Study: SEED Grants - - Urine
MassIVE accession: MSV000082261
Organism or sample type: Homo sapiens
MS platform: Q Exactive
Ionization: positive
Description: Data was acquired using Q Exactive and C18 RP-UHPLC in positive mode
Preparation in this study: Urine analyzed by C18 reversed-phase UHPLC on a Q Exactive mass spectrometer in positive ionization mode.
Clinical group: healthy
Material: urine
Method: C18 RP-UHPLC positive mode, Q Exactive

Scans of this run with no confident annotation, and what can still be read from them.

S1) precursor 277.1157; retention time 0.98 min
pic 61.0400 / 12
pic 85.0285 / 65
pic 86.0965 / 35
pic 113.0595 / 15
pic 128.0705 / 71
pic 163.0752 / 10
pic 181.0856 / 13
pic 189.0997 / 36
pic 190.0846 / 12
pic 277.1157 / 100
Tentative composition C12H18N2NaO4+.
Assigned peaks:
  85.0285 = C4H5O2+ (loss of C8H13N2NaO2)
  86.0965 = C5H12N+ (loss of C7H6NNaO4)
  113.0595 = C6H9O2+ (loss of C6H9N2NaO2)
  128.0705 = C6H10NO2+ (loss of C6H8NNaO2)
  163.0752 = C10H11O2+ (loss of C2H7N2NaO2)
  181.0856 = C10H13O3+ (loss of C2H5N2NaO)
  189.0997 = C9H14N2NaO+ (loss of C3H4O3)
  190.0846 = C9H13NNaO2+ (loss of C3H5NO2)
  277.1157 = precursor

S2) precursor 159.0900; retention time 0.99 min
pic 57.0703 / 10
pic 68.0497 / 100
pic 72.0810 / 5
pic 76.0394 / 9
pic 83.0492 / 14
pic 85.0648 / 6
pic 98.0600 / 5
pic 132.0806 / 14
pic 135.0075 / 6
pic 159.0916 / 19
Likely formula C10H10N2 ([M+H]+, ion C10H11N2+).
Assigned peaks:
  68.0497 = C4H6N+ (loss of C6H5N)
  132.0806 = C9H10N+ (loss of HCN)
  159.0916 = precursor

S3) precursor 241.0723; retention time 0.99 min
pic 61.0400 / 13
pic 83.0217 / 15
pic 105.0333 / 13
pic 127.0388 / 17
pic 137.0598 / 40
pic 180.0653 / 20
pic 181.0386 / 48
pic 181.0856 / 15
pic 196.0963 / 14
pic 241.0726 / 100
Fragments with one fitting formula: 127.0388 C6H7O3+.

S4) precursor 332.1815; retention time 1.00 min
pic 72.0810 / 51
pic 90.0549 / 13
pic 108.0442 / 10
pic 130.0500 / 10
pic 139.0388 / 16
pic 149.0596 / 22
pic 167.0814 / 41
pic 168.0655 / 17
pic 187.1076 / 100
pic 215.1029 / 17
Tentatively Asp-Val-Val, CC(C)C(NC(=O)C(NC(=O)C(N)CC(=O)O)C(C)C)C(=O)O or a related isomer (C14H25N3O6, [M+H]+).
Assigned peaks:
  72.0810 = C4H10N+
  90.0549 = C3H8NO2+
  108.0442 = C6H6NO+
  130.0500 = C5H8NO3+
  139.0388 = C7H7O3+ (loss of C7H19N3O3)
  149.0596 = C9H9O2+ (loss of C5H17N3O4)
  167.0814 = C8H11N2O2+ (loss of C6H15NO4)
  168.0655 = C8H10NO3+ (loss of C6H16N2O3)
  187.1076 = C8H15N2O3+ (loss of C6H11NO3)
  215.1029 = C9H15N2O4+ (loss of C5H11NO2)
Possible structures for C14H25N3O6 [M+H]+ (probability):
  Asp-Val-Val, CC(C)C(NC(=O)C(NC(=O)C(N)CC(=O)O)C(C)C)C(=O)O, p=15%
  Val-Asp-Val, CC(C)C(N)C(=O)NC(CC(=O)O)C(=O)NC(C(=O)O)C(C)C, p=3%
  not listed, p=82%

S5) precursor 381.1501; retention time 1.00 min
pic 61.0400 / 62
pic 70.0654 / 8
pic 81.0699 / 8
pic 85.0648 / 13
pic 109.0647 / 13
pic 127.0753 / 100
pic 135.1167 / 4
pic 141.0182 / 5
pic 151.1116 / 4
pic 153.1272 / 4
Ranked ion formulas (unconfirmed): C14H25N2O10+ (score 0.81, explains 91%). Top candidate: [M+H]+ of C14H24N2O10. Under C14H25N2O10+: assigned ions: 141.0182 C6H5O4+, 127.0753 C7H11O2+, 109.0647 C7H9O+, 85.0648 C5H9O+, 81.0699 C6H9+, 70.0654 C4H8N+.

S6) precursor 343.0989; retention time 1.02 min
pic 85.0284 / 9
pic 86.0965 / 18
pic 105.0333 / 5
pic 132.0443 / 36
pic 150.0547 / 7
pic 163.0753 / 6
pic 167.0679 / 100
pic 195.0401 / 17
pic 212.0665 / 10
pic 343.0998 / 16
Mass differences fit C6H8O6 to 167.0679. Fragments with one fitting formula: 86.0965 C5H12N+, 85.0284 C4H5O2+.

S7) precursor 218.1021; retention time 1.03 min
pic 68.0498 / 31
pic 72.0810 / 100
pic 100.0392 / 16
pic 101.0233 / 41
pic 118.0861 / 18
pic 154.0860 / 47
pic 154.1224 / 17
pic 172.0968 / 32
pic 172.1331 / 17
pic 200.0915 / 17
Tentatively 2-(3-carboxypropanoylamino)-3-methylbutanoic acid, CC(C)C(NC(=O)CCC(=O)O)C(=O)O (C9H15NO5, [M+H]+).
Assigned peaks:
  68.0498 = C4H6N+ (loss of C5H10O5)
  72.0810 = C4H10N+ (loss of C5H6O5)
  100.0392 = C4H6NO2+ (loss of C5H10O3)
  101.0233 = C4H5O3+ (loss of C5H11NO2)
  118.0861 = C5H12NO2+ (loss of C4H4O3)
  154.0860 = C8H12NO2+ (loss of CH2O2 + H2O)
  172.0968 = C8H14NO3+ (loss of CH2O2)
  200.0915 = C9H14NO4+ (loss of H2O)
Possible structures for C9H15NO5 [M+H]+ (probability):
  2-(3-carboxypropanoylamino)-3-methylbutanoic acid, CC(C)C(NC(=O)CCC(=O)O)C(=O)O, p=69%
  not listed, p=31%

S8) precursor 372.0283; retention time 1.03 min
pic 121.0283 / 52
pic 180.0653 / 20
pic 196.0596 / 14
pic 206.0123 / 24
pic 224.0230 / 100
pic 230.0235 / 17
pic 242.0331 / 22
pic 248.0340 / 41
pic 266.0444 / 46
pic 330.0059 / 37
Unknown.

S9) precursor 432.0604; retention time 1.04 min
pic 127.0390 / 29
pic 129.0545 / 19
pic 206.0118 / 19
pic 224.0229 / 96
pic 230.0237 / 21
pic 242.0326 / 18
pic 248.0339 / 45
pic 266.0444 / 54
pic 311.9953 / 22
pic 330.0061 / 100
Fragments with one fitting formula: 129.0545 C6H9O3+, 127.0390 C6H7O3+.

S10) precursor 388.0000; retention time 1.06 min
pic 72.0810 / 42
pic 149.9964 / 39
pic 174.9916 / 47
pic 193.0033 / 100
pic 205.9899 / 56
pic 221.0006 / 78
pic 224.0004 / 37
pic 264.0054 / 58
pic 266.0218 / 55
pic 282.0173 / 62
Reads as iron adduct ion (FeC18H10N3O4+).

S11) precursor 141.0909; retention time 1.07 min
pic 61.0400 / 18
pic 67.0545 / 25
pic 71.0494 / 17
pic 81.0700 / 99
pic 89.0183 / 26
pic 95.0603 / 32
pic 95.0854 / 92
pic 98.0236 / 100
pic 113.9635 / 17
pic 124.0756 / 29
Likely formula C8H12O2 ([M+H]+, ion C8H13O2+).

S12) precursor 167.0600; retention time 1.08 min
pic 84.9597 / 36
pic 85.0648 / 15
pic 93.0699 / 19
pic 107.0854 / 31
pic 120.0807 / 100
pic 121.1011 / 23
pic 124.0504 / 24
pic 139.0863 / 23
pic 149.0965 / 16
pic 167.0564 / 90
Fragments with one fitting formula: 85.0648 C5H9O+.

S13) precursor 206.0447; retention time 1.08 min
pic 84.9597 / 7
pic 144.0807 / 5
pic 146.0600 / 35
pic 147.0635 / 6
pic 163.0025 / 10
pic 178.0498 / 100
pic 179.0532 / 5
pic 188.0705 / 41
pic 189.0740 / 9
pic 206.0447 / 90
Likely xanthurenic acid, O=C(O)c1cc(O)c2cccc(O)c2n1 (C10H7NO4, [M+H]+). Class: Quinolines and derivatives.
Assigned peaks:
  178.0498 = C9H8NO3+ (loss of CO)
  206.0447 = precursor
Possible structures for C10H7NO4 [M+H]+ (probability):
  xanthurenic acid, O=C(O)c1cc(O)c2cccc(O)c2n1, p=74%
  not listed, p=26%

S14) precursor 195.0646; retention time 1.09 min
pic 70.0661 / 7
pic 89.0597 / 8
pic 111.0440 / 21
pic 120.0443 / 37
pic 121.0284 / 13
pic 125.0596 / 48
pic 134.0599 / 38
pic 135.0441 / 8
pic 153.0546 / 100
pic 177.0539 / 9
Tentative composition C10H11O4+.
Assigned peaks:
  111.0440 = C6H7O2+ (loss of C4H4O2)
  121.0284 = C7H5O2+ (loss of C3H6O2)
  125.0596 = C7H9O2+ (loss of C3H2O2)
  135.0441 = C8H7O2+ (loss of C2H4O2)
  153.0546 = C8H9O3+ (loss of C2H2O)
  177.0539 = C10H9O3+ (loss of H2O)

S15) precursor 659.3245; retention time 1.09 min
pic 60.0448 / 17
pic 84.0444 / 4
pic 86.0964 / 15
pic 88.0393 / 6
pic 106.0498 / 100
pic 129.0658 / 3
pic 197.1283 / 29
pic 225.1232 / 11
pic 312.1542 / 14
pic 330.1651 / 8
Tentative composition C28H47N6O12+.
Assigned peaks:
  60.0448 = C2H6NO+
  84.0444 = C4H6NO+
  86.0964 = C5H12N+
  88.0393 = C3H6NO2+
  106.0498 = C3H8NO3+
  197.1283 = C10H17N2O2+
  225.1232 = C11H17N2O3+
  330.1651 = C14H24N3O6+
Possible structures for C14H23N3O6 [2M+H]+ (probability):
  CC(C)CC(NC(=O)C1CCC(=O)N1)C(=O)NC(CO)C(=O)O (in silico), p=20%
  not listed, p=80%

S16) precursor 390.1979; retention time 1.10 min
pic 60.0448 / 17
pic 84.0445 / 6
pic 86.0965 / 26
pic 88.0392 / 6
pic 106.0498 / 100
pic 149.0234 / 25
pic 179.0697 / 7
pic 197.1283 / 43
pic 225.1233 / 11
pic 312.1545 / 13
Fragments with one fitting formula: 106.0498 C3H8NO3+, 88.0392 C3H6NO2+, 86.0965 C5H12N+, 84.0445 C4H6NO+, 60.0448 C2H6NO+.

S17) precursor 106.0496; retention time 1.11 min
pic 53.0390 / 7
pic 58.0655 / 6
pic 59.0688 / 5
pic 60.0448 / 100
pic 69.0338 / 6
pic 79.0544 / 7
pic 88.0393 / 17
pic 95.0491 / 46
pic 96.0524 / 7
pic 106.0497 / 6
Likely SERINE, NC(CO)C(=O)O (C3H7NO3, [M+H]+). Class: Carboxylic acids and derivatives.
Assigned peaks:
  60.0448 = C2H6NO+ (loss of CH2O2)
  88.0393 = C3H6NO2+ (loss of H2O)
  106.0497 = precursor
Possible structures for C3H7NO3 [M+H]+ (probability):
  SERINE, NC(CO)C(=O)O, p=81%
  not listed, p=19%

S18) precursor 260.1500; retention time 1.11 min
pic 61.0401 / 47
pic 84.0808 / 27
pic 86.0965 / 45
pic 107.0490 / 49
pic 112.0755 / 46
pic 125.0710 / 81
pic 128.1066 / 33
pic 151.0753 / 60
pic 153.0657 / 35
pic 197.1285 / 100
Tentative composition C12H22NO5+. This scan alone may not settle the call.
Assigned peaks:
  84.0808 = C5H10N+ (loss of C7H12O5)
  86.0965 = C5H12N+ (loss of C7H10O5)
  107.0490 = C7H7O+ (loss of C5H15NO4)
  112.0755 = C6H10NO+ (loss of C6H12O4)
  128.1066 = C7H14NO+ (loss of C5H8O4)
  151.0753 = C9H11O2+ (loss of C3H11NO3)

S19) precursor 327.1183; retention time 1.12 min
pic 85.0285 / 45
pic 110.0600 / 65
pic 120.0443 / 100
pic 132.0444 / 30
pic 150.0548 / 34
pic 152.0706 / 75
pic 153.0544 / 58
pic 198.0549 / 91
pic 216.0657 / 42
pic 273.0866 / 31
Likely formula C14H18N2O7 ([M+H]+, ion C14H19N2O7+).
Assigned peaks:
  85.0285 = C4H5O2+
  110.0600 = C6H8NO+
  120.0443 = C7H6NO+
  132.0444 = C8H6NO+ (loss of C6H13NO6)
  150.0548 = C8H8NO2+ (loss of C6H11NO5)
  152.0706 = C8H10NO2+ (loss of C6H9NO5)
  153.0544 = C8H9O3+ (loss of C6H10N2O4)
  198.0549 = C12H8NO2+ (loss of C2H11NO5)
  216.0657 = C12H10NO3+ (loss of C2H9NO4)
  273.0866 = C14H13N2O4+ (loss of 3 H2O)

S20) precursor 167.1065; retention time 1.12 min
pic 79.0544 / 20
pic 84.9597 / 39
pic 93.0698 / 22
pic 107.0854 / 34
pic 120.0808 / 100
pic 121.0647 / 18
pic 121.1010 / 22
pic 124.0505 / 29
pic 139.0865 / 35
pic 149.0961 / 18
Mass differences fit H2O to 149.0961, CH2O2 to 121.1010, C2H6O to 121.0647, C2H4O2 to 107.0854. Fragments with one fitting formula: 149.0961 C10H13O+, 139.0865 C7H11N2O+, 124.0505 C5H6N3O+, 121.1010 C9H13+, 121.0647 C8H9O+, 120.0808 C8H10N+, 107.0854 C8H11+, 93.0698 C7H9+, 79.0544 C6H7+.

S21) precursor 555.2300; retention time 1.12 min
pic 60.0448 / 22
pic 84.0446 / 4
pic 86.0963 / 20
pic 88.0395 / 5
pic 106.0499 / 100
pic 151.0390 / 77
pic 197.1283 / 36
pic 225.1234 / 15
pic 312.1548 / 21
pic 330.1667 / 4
Fragments with one fitting formula: 106.0499 C3H8NO3+, 86.0963 C5H12N+, 60.0448 C2H6NO+.

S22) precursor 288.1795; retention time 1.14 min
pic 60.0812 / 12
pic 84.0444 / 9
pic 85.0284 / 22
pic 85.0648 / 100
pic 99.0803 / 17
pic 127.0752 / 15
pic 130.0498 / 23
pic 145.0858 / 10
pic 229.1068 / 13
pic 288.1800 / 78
Likely formula C14H25NO5 ([M+H]+, ion C14H26NO5+).
Assigned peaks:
  60.0812 = C3H10N+
  84.0444 = C4H6NO+
  85.0284 = C4H5O2+
  85.0648 = C5H9O+
  99.0803 = C6H11O+ (loss of C8H15NO4)
  127.0752 = C7H11O2+ (loss of C7H15NO3)
  130.0498 = C5H8NO3+ (loss of C9H18O2)
  145.0858 = C7H13O3+ (loss of C7H13NO2)
  229.1068 = C11H17O5+ (loss of C3H9N)
  288.1800 = precursor
Possible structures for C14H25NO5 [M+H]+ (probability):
  C[N+](C)(C)CC(CC(=O)[O-])OC(=O)CC1CCCCO1 (in silico), p=9%
  not listed, p=91%

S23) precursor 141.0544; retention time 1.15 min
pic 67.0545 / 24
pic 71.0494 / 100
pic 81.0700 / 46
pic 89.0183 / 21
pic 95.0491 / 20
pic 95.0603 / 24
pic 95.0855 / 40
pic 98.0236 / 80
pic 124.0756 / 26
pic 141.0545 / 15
Tentative composition C7H9O3+.

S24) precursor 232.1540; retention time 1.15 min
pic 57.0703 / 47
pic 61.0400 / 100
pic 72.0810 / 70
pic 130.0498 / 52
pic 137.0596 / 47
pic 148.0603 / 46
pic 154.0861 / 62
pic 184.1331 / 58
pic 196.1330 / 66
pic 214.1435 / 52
Composition C11H22NO4+; not identified further.
Assigned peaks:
  57.0703 = C4H9+ (loss of C7H13NO4)
  72.0810 = C4H10N+ (loss of C7H12O4)
  130.0498 = C5H8NO3+ (loss of C6H14O)
  137.0596 = C8H9O2+ (loss of C3H13NO2)
  148.0603 = C5H10NO4+ (loss of C6H12)
  154.0861 = C8H12NO2+ (loss of C3H10O2)
  184.1331 = C10H18NO2+ (loss of CH4O2)
  196.1330 = C11H18NO2+ (loss of 2 H2O)
  214.1435 = C11H20NO3+ (loss of H2O)

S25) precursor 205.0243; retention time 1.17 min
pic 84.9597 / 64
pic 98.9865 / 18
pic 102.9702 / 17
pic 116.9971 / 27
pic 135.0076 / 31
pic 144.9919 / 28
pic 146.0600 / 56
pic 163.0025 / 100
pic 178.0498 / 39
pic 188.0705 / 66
Reads as calcium adduct ion (CaC3H9N4O4+).

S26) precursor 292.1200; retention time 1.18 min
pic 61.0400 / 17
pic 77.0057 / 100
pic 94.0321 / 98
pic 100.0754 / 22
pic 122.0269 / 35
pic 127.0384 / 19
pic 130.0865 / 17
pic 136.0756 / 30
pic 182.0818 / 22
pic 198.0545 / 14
Fragments with one fitting formula: 136.0756 C8H10NO+, 130.0865 C6H12NO2+.

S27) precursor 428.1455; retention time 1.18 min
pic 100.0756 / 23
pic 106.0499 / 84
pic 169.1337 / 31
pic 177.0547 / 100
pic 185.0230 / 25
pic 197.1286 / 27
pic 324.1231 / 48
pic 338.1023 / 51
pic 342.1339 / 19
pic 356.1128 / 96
Fragments with one fitting formula: 169.1337 C9H17N2O+, 106.0499 C3H8NO3+, 100.0756 C5H10NO+. Ranked ion formulas (unconfirmed): C21H22N3O7+ (score 0.21, explains 89%).

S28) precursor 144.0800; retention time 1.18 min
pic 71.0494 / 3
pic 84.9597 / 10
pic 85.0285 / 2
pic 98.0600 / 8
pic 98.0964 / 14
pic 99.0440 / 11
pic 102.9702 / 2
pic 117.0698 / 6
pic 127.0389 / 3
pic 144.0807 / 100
Tentative composition C10H10N+.

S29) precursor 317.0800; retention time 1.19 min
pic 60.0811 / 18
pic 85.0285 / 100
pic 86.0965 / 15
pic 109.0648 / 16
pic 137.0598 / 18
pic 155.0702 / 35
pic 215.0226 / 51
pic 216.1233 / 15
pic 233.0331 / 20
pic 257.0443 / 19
Tentative composition C12H17N2O6S+.
Assigned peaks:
  60.0811 = C3H10N+
  85.0285 = C4H5O2+
  86.0965 = C5H12N+
  109.0648 = C7H9O+
  137.0598 = C8H9O2+ (loss of C4H8N2O4S)
  155.0702 = C8H11O3+ (loss of C4H6N2O3S)
Possible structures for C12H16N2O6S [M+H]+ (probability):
  C[N+](C)(C)CC(CC(=O)[O-])OC(=O)c1ccc([N+](=O)[O-])s1 (in silico), p=11%
  not listed, p=89%

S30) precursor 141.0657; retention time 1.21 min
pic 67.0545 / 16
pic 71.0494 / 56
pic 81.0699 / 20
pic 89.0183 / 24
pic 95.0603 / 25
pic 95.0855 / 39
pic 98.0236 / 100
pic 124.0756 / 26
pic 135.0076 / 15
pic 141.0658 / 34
Likely formula C6H8N2O2 ([M+H]+, ion C6H9N2O2+).
Assigned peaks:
  67.0545 = C5H7+ (loss of CH2N2O2)
  71.0494 = C4H7O+ (loss of C2H2N2O)
  95.0603 = C5H7N2+ (loss of CH2O2)
  98.0236 = C4H4NO2+ (loss of C2H5N)
  141.0658 = precursor

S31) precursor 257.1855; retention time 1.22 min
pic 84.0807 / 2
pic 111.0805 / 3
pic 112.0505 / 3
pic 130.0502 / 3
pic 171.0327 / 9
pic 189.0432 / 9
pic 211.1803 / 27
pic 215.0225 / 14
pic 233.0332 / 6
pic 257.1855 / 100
Composition C13H25N2O3+; not identified further. This scan alone may not settle the call.

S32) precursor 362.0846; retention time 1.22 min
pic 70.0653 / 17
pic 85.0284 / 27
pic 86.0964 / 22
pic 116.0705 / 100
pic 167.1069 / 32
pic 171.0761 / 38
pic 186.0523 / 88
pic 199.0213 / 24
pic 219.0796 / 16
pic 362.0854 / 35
Likely formula C15H17NO8 ([M+Na]+, ion C15H17NNaO8+). This scan alone may not settle the call.
Assigned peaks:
  70.0653 = C4H8N+
  85.0284 = C4H5O2+
  86.0964 = C5H12N+
  116.0705 = C5H10NO2+
  167.1069 = C10H15O2+ (loss of C5H2NNaO6)
  186.0523 = C9H9NNaO2+ (loss of C6H8O6)
  199.0213 = C6H8NaO6+ (loss of C9H9NO2)
  362.0854 = precursor

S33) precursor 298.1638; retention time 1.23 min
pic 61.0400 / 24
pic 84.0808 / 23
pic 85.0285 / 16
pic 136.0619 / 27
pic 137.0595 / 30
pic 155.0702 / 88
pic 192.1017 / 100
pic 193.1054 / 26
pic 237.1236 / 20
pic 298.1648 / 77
Likely formula C15H23NO5 ([M+H]+, ion C15H24NO5+). This scan alone may not settle the call.
Assigned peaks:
  84.0808 = C5H10N+
  85.0285 = C4H5O2+
  137.0595 = C8H9O2+ (loss of C7H15NO3)
  155.0702 = C8H11O3+ (loss of C7H13NO2)
  192.1017 = C11H14NO2+ (loss of C4H10O3)
  298.1648 = precursor

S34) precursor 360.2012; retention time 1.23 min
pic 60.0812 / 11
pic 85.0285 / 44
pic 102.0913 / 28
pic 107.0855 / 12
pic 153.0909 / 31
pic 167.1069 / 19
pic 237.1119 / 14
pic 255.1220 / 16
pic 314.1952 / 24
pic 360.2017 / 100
Tentatively the lipid CAR 10:2;O3 (C17H29NO7, [M+H]+).
Assigned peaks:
  60.0812 = C3H10N+
  85.0285 = C4H5O2+
  102.0913 = C5H12NO+
  107.0855 = C8H11+
  153.0909 = C9H13O2+
  167.1069 = C10H15O2+ (loss of C7H15NO5)
  255.1220 = C13H19O5+ (loss of C4H11NO2)
  314.1952 = C16H28NO5+ (loss of CH2O2)
  360.2017 = precursor
